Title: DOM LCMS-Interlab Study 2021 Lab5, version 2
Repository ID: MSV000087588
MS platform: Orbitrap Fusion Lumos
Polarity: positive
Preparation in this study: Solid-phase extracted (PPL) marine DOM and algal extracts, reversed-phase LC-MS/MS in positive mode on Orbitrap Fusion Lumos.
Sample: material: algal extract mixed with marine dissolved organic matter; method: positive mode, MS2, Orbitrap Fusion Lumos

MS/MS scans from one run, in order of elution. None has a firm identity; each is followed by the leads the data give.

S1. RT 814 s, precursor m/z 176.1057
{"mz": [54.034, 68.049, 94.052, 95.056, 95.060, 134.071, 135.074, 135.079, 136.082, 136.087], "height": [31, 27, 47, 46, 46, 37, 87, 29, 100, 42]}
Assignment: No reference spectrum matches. No formula scored well. Fragments with one fitting formula: 136.087 C7H10N3+, 134.071 C7H8N3+, 68.049 C4H6N+, 54.034 C3H4N+.

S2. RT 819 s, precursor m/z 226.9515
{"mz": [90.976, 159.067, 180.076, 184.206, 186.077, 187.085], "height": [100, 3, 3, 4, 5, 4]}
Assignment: Probably not a sample metabolite as such: salt cluster ion, C3H3O6Na4+.

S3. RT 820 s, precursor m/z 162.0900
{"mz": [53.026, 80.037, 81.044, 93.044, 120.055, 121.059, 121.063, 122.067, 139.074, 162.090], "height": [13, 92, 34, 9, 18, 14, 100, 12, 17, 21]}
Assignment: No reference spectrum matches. No formula scored well. Fragments with one fitting formula: 120.055 C6H6N3+, 93.044 C5H5N2+.

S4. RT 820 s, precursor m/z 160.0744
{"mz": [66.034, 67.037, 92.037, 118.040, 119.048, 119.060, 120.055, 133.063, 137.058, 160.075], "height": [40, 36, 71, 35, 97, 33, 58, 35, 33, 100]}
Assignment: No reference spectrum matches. No formula scored well. Precursor loses HCN to 133.063. Fragments with one fitting formula: 120.055 C6H6N3+, 119.060 C7H7N2+, 118.040 C6H4N3+, 66.034 C4H4N+.

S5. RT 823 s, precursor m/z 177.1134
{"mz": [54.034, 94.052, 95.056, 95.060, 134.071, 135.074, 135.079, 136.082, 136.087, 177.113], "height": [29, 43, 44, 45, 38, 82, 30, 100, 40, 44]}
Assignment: Tentative composition C9H13N4+.
Annotated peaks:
- 54.034 C3H4N+
- 94.052 C5H6N2+•
- 95.060 C5H7N2+ (C4H6N2 lost)
- 134.071 C7H8N3+ (C2H5N lost)
- 135.079 C7H9N3+•
- 136.087 C7H10N3+ (C2H3N lost)
- 177.113 C9H13N4+ (precursor)

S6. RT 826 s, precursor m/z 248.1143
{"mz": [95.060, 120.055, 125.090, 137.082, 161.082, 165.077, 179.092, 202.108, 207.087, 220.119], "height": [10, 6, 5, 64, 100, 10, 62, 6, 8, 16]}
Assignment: Tentative composition C11H14N5O2+.
Annotated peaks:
- 95.060 C5H7N2+
- 120.055 C6H6N3+
- 137.082 C6H9N4+
- 161.082 C8H9N4+ (C3H5NO2 lost)
- 165.077 C7H9N4O+ (C4H5NO lost)
- 179.092 C8H11N4O+ (C3H3NO lost)
- 202.108 C10H12N5+ (CH2O2 lost)
- 207.087 C9H11N4O2+ (C2H3N lost)
- 220.119 C10H14N5O+ (CO lost)

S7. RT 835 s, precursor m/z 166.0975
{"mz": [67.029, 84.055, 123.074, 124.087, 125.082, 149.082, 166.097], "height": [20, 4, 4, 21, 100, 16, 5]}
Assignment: Tentative composition C8H12N3O+. The call may need more than this one scan. Some main peaks are unassigned, so the spectrum may be mixed.

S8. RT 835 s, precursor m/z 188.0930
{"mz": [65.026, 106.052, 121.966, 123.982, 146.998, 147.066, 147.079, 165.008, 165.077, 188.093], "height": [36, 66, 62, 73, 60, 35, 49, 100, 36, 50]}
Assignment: Composition C9H10N5+; not identified further. A better scan would help confirm this. Some main peaks are unassigned, so the spectrum may be mixed.

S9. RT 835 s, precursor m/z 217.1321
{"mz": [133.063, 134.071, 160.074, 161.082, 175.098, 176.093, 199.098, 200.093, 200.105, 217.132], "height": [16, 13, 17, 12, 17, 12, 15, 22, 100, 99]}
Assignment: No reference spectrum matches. No formula scored well. Precursor loses NH3 to 200.105. Fragments with one fitting formula: 161.082 C8H9N4+.

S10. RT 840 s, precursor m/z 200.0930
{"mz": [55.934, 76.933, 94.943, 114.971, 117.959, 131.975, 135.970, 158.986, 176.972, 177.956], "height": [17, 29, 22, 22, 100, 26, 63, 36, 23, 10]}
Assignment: Composition C10H10N5+; not identified further. A better scan would help confirm this. Some main peaks are unassigned, so the spectrum may be mixed.

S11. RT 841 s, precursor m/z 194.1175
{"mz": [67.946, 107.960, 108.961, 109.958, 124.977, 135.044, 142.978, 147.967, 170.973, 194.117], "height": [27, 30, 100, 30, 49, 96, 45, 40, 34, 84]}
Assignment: Tentative composition C11H16NO2+. Some main peaks are unassigned, so the spectrum may be mixed.

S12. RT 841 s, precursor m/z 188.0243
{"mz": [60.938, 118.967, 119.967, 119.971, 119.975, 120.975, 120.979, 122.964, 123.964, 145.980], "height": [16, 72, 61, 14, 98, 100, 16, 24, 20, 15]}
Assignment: Reads as inorganic or metal-containing ion.

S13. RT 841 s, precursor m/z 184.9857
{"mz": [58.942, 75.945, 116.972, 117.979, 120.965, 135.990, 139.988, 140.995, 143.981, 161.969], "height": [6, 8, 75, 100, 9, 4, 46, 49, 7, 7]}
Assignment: Reads as inorganic or metal-containing ion.

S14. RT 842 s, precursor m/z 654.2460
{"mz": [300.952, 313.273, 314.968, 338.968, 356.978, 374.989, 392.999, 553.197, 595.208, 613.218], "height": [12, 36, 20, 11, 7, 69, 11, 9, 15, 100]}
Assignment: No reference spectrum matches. No formula scored well.

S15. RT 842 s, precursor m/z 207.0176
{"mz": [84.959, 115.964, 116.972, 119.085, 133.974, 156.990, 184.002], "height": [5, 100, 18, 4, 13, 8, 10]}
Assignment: Reads as inorganic or metal-containing ion.

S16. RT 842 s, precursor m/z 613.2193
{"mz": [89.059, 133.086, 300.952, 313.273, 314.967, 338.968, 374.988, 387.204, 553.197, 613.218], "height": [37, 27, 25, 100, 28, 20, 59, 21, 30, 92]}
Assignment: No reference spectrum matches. No formula scored well. Precursor loses C2H4O2 to 553.197. Fragments with one fitting formula: 133.086 C6H13O3+, 89.059 C4H9O2+. Commonly read as 133.086 (polyethylene glycol unit), 89.059 (polyethylene glycol unit), though other structures fit.

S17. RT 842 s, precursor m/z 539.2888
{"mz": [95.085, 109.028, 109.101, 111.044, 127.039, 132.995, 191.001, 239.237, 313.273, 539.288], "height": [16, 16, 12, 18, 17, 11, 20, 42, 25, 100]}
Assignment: Tentative composition C25H47O10S+.
Annotated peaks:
- 95.085 C7H11+
- 109.028 C6H5O2+
- 109.101 C8H13+
- 111.044 C6H7O2+
- 127.039 C6H7O3+
- 132.995 C4H5O3S+
- 191.001 C6H7O5S+
- 239.237 C16H31O+
- 313.273 C19H37O3+
- 539.288 C25H47O10S+ (precursor)

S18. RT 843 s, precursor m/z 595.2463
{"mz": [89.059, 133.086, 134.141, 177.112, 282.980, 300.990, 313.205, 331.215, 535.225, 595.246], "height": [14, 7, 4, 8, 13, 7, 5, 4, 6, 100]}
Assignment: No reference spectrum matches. No formula scored well. Precursor loses C2H4O2 to 535.225. Fragments with one fitting formula: 133.086 C6H13O3+, 89.059 C4H9O2+. Commonly read as 133.086 (polyethylene glycol unit), 89.059 (polyethylene glycol unit), though other structures fit.

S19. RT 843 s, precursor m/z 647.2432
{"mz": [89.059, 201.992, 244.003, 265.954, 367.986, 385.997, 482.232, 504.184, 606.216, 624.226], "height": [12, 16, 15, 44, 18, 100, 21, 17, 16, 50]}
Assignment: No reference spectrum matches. No formula scored well. Fragments with one fitting formula: 89.059 C4H9O2+.

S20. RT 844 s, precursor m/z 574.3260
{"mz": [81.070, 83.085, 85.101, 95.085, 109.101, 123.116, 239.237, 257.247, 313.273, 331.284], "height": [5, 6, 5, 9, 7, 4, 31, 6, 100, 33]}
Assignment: A weak lead: SQMG 16:0, C25H48O11S, [M+NH4]+.
Annotated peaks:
- 81.070 C6H9+
- 83.085 C6H11+
- 85.101 C6H13+
- 95.085 C7H11+
- 109.101 C8H13+
- 123.116 C9H15+
- 239.237 C16H31O+
- 257.247 C16H33O2+
- 313.273 C19H37O3+
- 331.284 C19H39O4+

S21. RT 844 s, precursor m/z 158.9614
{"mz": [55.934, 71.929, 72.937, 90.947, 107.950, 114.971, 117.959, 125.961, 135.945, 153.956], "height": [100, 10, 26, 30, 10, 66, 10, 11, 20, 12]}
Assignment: Reads as inorganic or metal-containing ion.

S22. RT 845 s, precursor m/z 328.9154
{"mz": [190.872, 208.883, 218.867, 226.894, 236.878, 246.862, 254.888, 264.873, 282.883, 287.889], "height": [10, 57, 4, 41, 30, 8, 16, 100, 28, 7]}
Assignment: Reads as inorganic or metal-containing ion.

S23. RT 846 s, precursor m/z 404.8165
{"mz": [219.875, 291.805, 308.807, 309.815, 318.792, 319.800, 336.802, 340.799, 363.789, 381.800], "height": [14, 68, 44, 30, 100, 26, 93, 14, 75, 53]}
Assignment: Reads as inorganic or metal-containing ion.

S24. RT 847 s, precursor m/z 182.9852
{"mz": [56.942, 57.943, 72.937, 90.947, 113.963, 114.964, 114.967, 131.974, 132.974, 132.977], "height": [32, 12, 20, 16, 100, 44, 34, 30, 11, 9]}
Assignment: Reads as inorganic or metal-containing ion.

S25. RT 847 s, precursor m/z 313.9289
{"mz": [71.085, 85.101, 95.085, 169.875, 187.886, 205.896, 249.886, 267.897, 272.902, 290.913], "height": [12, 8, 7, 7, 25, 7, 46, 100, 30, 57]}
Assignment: Reads as inorganic or metal-containing ion.

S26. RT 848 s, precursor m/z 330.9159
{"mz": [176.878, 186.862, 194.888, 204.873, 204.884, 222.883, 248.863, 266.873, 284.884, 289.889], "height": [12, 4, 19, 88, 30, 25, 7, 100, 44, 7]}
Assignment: Reads as inorganic or metal-containing ion.

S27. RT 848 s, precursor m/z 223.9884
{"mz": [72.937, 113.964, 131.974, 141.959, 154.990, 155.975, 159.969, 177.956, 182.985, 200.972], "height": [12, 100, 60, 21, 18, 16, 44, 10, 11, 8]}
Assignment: Reads as inorganic or metal-containing ion.

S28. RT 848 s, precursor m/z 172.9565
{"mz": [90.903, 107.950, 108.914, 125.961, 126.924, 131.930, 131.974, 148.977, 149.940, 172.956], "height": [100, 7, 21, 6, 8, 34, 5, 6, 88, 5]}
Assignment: Reads as inorganic or metal-containing ion.

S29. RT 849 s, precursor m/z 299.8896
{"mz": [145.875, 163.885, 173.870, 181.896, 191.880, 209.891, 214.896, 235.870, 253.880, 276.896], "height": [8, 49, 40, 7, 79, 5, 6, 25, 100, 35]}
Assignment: Reads as inorganic or metal-containing ion.

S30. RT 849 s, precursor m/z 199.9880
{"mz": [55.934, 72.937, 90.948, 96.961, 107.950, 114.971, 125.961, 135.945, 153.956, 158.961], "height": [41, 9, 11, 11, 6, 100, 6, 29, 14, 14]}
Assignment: Reads as inorganic or metal-containing ion.

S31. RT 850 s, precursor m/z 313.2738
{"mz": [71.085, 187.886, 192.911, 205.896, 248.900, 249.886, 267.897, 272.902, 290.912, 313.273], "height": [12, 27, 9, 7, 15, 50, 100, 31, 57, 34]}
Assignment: Tentative composition C19H37O3+. Some main peaks are unassigned, so the spectrum may be mixed.

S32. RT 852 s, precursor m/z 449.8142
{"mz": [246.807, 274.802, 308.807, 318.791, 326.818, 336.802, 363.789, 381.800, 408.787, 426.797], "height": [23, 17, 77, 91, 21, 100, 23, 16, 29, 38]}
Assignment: Reads as inorganic or metal-containing ion.

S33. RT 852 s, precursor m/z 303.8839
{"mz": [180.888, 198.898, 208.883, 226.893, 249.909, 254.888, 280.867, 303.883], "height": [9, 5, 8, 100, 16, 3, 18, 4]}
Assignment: Reads as inorganic or metal-containing ion.

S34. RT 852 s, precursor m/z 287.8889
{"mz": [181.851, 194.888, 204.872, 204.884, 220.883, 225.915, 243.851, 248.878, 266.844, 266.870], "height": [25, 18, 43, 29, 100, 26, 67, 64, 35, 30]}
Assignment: Reads as inorganic or metal-containing ion. A better scan would help confirm this.
